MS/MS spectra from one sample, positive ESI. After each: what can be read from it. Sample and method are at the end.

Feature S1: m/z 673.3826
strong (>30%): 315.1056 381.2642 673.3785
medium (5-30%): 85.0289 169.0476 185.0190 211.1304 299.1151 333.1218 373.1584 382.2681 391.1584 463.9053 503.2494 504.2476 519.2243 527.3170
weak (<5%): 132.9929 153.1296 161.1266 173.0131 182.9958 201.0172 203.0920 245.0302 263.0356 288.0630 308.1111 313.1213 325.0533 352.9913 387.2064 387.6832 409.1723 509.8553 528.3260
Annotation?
Best ion formula, uncertain: C32H58NaO13+. Retention 4.9 min.
Annotated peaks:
- 85.0289: C4H5O2+
- 203.0920: C9H15O5+
- 245.0302: C9H9O8+
- 299.1151: C14H19O7+
- 527.3170: C26H48NaO9+
- 673.3785: precursor
Chance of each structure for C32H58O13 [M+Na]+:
- Rha-Rha-C10-C10, CCCCCCCC(CC(=O)O)OC(=O)CC(CCCCCCC)OC1OC(C)C(O)C(O)C1OC1OC(C)C(O)C(O)C1O: 0.43
- none of these: 0.57

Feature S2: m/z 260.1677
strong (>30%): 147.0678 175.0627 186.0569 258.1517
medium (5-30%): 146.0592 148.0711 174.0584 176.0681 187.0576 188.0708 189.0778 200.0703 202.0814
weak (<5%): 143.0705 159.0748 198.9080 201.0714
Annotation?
Tentatively 2-heptyl-3-hydroxy-4(1H)-Quinolone, CCCCCCCc1nc2ccccc2c(O)c1O (C16H21NO2, [M+H]+). Retention 4.3 min.
Annotated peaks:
- 146.0592: C9H8NO+
- 188.0708: C11H10NO2+
Chance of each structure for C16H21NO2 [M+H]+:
- 2-heptyl-3-hydroxy-4(1H)-Quinolone, CCCCCCCc1nc2ccccc2c(O)c1O: 0.51
- none of these: 0.49

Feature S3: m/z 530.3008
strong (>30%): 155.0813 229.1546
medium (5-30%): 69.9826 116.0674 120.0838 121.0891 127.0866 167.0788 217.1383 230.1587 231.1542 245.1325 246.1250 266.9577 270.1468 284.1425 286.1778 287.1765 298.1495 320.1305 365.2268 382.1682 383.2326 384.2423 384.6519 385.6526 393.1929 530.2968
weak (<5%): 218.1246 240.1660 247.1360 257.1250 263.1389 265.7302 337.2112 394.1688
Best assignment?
Tentatively CCC(C)C(NC(=O)C1CCCN1C(=O)CNC(=O)C1CCCN1C(=O)C(N)Cc1ccccc1)C(=O)O or a related isomer (C27H39N5O6, [M+H]+). Retention 2.6 min.
Annotated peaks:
- 127.0866: C6H11N2O+
- 155.0813: C7H11N2O2+
- 218.1246: C7H16N5O3+
- 229.1546: C11H21N2O3+
- 240.1660: C7H22N5O4+
- 245.1325: C19H17+
- 257.1250: C10H17N4O4+
- 263.1389: C14H19N2O3+
- 298.1495: C12H20N5O4+
- 394.1688: C17H24N5O6+
- 530.2968: precursor
Chance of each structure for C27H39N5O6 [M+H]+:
- CCC(C)C(NC(=O)C1CCCN1C(=O)CNC(=O)C1CCCN1C(=O)C(N)Cc1ccccc1)C(=O)O: 0.36
- CC(C)CC(NC(=O)C1CCCN1C(=O)CNC(=O)C1CCCN1C(=O)C(N)Cc1ccccc1)C(=O)O (in silico): 0.08
- CCC(C)C(NC(=O)C1CCCN1C(=O)C(Cc1ccccc1)NC(=O)C1CCCN1C(=O)CN)C(=O)O: 0.04
- none of these: 0.52

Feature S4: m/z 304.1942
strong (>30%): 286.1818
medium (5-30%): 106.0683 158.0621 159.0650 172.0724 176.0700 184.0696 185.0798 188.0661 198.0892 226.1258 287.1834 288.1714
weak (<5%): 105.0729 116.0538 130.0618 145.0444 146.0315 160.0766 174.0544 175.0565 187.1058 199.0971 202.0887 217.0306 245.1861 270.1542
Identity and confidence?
Best ion formula, uncertain: C18H26NO3+. This scan alone may not settle the call. Retention 3.9 min.
Annotated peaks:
- 160.0766: C10H10NO+
- 176.0700: C10H10NO2+
- 286.1818: C18H24NO2+

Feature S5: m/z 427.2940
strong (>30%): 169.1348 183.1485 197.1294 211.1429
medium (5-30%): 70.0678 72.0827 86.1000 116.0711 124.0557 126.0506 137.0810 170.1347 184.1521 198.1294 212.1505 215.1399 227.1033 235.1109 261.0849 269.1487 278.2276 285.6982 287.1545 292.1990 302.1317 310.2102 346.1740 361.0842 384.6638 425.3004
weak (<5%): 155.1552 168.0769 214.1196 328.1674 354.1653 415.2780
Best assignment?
Likely formula C21H38N4O5 ([M+H]+, ion C21H39N4O5+). Retention 2.4 min.
Annotated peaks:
- 72.0827: C4H10N+
- 116.0711: C5H10NO2+
- 155.1552: C9H19N2+
- 168.0769: C7H10N3O2+
- 169.1348: C9H17N2O+
- 183.1485: C10H19N2O+
- 197.1294: C10H17N2O2+
- 198.1294: C14H16N+
- 211.1429: C11H19N2O2+
- 214.1196: C9H16N3O3+
- 215.1399: C10H19N2O3+
- 227.1033: C10H15N2O4+
- 269.1487: C13H21N2O4+
- 310.2102: C16H28N3O3+
Chance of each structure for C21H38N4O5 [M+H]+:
- CC(C)CC(NC(=O)C(N)C(C)C)C(=O)N1CCCC1C(=O)NC(C(=O)O)C(C)C: 0.23
- CCC(C)C(NC(=O)C(N)C(C)C)C(=O)N1CCCC1C(=O)NC(C(=O)O)C(C)C (in silico): 0.09
- none of these: 0.68

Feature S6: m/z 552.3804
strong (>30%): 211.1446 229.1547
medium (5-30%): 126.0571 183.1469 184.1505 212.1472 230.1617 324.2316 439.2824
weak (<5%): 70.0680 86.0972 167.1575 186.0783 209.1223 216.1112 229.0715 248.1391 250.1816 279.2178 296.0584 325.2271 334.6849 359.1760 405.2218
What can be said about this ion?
Likely formula C28H49N5O6 ([M+H]+, ion C28H50N5O6+). Retention 3.0 min.
Annotated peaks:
- 209.1223: C6H17N4O4+
- 211.1446: C11H19N2O2+
- 229.1547: C11H21N2O3+
- 230.1617: C9H20N5O2+
- 324.2316: C17H30N3O3+
- 439.2824: C23H39N2O6+
Chance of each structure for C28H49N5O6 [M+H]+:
- CC(C)CC(N)C(=O)N1CCCC1C(=O)NC(CC(C)C)C(=O)N1CCCC1C(=O)NC(CC(C)C)C(=O)O: 0.15
- CCC(C)C(N)C(=O)N1CCCC1C(=O)NC(C(=O)N1CCCC1C(=O)NC(C(=O)O)C(C)CC)C(C)CC (in silico): 0.03
- none of these: 0.82

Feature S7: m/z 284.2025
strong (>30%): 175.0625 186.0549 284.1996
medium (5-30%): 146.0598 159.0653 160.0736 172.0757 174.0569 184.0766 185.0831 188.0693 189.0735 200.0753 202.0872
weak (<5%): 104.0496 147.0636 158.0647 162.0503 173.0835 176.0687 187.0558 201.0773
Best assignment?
Likely calcium adduct ion: CaC13H30N3O+. Retention 4.7 min.

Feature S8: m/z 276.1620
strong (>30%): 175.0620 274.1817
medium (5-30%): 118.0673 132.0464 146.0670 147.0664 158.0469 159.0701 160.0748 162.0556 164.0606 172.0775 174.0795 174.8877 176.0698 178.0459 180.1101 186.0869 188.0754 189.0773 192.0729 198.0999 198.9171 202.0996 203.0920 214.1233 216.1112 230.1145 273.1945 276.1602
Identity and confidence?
The ion is C16H22NO3+. This scan alone may not settle the call. Retention 4.1 min.

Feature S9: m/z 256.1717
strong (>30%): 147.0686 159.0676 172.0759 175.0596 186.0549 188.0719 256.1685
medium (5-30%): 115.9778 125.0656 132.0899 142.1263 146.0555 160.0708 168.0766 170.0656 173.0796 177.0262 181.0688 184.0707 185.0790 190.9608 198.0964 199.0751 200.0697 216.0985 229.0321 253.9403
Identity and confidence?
Best ion formula, uncertain: C17H22NO+. Much of the strong signal is not assigned to this ion. Retention 4.1 min.

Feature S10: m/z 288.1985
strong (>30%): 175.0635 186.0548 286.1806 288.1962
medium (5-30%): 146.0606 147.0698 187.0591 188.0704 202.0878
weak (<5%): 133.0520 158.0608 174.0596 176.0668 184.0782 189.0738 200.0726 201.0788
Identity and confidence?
Likely calcium adduct ion: CaC17H30N+. Retention 4.9 min.

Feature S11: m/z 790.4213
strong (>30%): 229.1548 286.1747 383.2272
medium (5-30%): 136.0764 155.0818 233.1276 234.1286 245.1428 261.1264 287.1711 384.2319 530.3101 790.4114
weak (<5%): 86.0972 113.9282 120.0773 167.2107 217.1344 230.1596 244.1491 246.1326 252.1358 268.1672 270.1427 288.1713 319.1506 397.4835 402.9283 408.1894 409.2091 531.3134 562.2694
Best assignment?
Tentatively CCC(C)C(NC(=O)C1CCCN1C(=O)CNC(=O)C1CCCN1C(=O)C(Cc1ccccc1)NC(=O)C1CCCN1C(=O)C(N)Cc1ccc(O)cc1)C(=O)O or a related isomer (C41H55N7O9, [M+H]+). Retention 3.0 min.
Annotated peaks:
- 136.0764: C8H10NO+
- 155.0818: C7H11N2O2+
- 217.1344: C13H17N2O+
- 229.1548: C11H21N2O3+
- 233.1276: C13H17N2O2+
- 287.1711: C12H23N4O4+
- 790.4114: precursor
Chance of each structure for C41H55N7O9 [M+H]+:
- CCC(C)C(NC(=O)C1CCCN1C(=O)CNC(=O)C1CCCN1C(=O)C(Cc1ccccc1)NC(=O)C1CCCN1C(=O)C(N)Cc1ccc(O)cc1)C(=O)O: 0.66
- none of these: 0.34

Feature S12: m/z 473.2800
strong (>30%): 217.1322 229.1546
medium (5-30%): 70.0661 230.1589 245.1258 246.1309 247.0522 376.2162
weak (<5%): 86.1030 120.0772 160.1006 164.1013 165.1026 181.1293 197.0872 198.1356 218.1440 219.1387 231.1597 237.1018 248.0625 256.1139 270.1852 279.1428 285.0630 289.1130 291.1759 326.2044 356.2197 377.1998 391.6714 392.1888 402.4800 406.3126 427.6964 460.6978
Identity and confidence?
Likely formula C25H36N4O5 ([M+H]+, ion C25H37N4O5+). This scan alone may not settle the call. Retention 2.7 min.
Annotated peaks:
- 70.0661: C4H8N+
- 217.1322: C13H17N2O+
- 229.1546: C11H21N2O3+
- 237.1018: C15H13N2O+
- 246.1309: C11H20NO5+
- 291.1759: C21H23O+
- 326.2044: C16H28N3O4+
Chance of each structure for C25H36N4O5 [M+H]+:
- CCC(C)C(NC(=O)C1CCCN1C(=O)C(Cc1ccccc1)NC(=O)C1CCCN1)C(=O)O (in silico): 0.15
- CC(C)CC(NC(=O)C1CCCN1C(=O)C(Cc1ccccc1)NC(=O)C1CCCN1)C(=O)O (in silico): 0.03
- none of these: 0.82

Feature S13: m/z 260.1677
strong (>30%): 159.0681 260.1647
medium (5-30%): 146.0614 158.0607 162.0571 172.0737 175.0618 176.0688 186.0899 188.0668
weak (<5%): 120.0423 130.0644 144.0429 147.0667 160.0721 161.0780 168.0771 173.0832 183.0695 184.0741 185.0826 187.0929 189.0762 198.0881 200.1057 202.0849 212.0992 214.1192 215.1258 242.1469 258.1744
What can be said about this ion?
Likely calcium adduct ion: CaC15H26N+. Retention 3.7 min.

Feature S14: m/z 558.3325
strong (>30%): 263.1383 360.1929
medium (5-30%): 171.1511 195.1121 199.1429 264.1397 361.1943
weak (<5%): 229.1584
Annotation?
Likely CC(C)C(N)C(=O)NC(C(=O)N1CCCC1C(=O)N1CCCC1C(=O)NC(Cc1ccccc1)C(=O)O)C(C)C or a close isomer (C29H43N5O6, [M+H]+). Retention 2.6 min.
Annotated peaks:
- 171.1511: C9H19N2O+
- 195.1121: C10H15N2O2+
- 199.1429: C10H19N2O2+
- 263.1383: C14H19N2O3+
- 360.1929: C19H26N3O4+
Chance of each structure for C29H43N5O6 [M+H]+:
- CC(C)C(N)C(=O)NC(C(=O)N1CCCC1C(=O)N1CCCC1C(=O)NC(Cc1ccccc1)C(=O)O)C(C)C: 0.77
- none of these: 0.23

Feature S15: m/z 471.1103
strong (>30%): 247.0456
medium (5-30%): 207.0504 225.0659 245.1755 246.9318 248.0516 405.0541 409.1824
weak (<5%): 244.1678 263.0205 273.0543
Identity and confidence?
Best ion formula, uncertain: C26H16N4NaO4+. This scan alone may not settle the call. Retention 3.4 min.
Chance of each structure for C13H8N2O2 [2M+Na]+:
- phenazine-1-carboxylic acid, O=C(O)c1cccc2nc3ccccc3nc12: 0.30
- none of these: 0.70

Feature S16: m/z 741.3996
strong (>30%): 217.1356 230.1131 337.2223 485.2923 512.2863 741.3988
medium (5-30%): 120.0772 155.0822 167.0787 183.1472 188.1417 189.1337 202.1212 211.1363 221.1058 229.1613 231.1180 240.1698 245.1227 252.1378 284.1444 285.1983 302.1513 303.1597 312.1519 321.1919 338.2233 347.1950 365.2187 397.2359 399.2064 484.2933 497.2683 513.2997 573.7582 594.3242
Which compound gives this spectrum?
Tentatively CCC(C)C(NC(=O)C1CCCN1C(=O)CNC(=O)C1CCCN1C(=O)C(N)Cc1ccccc1)C(=O)N1CCCC1C(=O)NC(CC(N)=O)C(=O)O or a related isomer (C36H52N8O9, [M+H]+). Retention 2.5 min.
Annotated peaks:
- 120.0772: C3H10N3O2+
- 155.0822: C7H11N2O2+
- 188.1417: C13H18N+
- 189.1337: C7H17N4O2+
- 217.1356: C13H17N2O+
- 229.1613: C16H21O+
- 240.1698: C12H22N3O2+
- 252.1378: C17H18NO+
- 741.3988: precursor
Chance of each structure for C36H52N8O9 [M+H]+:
- CCC(C)C(NC(=O)C1CCCN1C(=O)CNC(=O)C1CCCN1C(=O)C(N)Cc1ccccc1)C(=O)N1CCCC1C(=O)NC(CC(N)=O)C(=O)O: 0.60
- CC(C)CC(NC(=O)C1CCCN1C(=O)CNC(=O)C1CCCN1C(=O)C(N)Cc1ccccc1)C(=O)N1CCCC1C(=O)NC(CC(N)=O)C(=O)O (in silico): 0.03
- none of these: 0.37

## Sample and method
Organism: Pseudomonas aeruginosa
Instrument: microTOF LC
Preparation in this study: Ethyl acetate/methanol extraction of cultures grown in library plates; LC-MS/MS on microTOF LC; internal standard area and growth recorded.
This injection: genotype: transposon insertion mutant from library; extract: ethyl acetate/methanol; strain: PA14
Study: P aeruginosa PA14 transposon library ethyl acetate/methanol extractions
Tags: proteomics
